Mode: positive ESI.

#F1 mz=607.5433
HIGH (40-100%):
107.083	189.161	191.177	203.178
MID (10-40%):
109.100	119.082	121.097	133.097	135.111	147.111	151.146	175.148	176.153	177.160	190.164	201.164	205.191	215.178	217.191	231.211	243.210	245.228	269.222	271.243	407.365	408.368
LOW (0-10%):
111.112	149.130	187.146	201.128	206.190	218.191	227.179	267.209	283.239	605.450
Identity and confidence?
C42H71O2+; most likely C42H70O2 as [M+H]+. No structure assigned. Some main peaks are unassigned, so the spectrum may be mixed. Observed at 9.1 min.

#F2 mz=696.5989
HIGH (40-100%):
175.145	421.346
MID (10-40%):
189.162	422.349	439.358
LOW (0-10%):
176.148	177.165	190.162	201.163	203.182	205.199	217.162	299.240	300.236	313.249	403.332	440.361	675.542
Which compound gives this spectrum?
Ion formula C46H79O4+; adduct and structure open. The selected precursor is its M+1 isotope peak. Observed at 10.3 min.

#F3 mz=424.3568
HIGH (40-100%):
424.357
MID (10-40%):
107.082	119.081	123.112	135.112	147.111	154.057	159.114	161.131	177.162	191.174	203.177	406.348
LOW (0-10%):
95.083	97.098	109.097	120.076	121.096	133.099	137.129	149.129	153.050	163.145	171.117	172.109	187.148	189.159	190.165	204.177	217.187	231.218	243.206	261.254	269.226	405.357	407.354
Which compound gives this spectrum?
Ion formula C29H46NO+; adduct and structure open. A better scan would help confirm this. Observed at 9.0 min.

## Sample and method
Organism: Atta texana
Mass spectrometer: maXis
Run details: method: C18 reversed phase LC, maXis Q-TOF, ESI positive; extract: dichloromethane-methanol (2:1); material: fungus garden; setting: fungus garden layer D
Study: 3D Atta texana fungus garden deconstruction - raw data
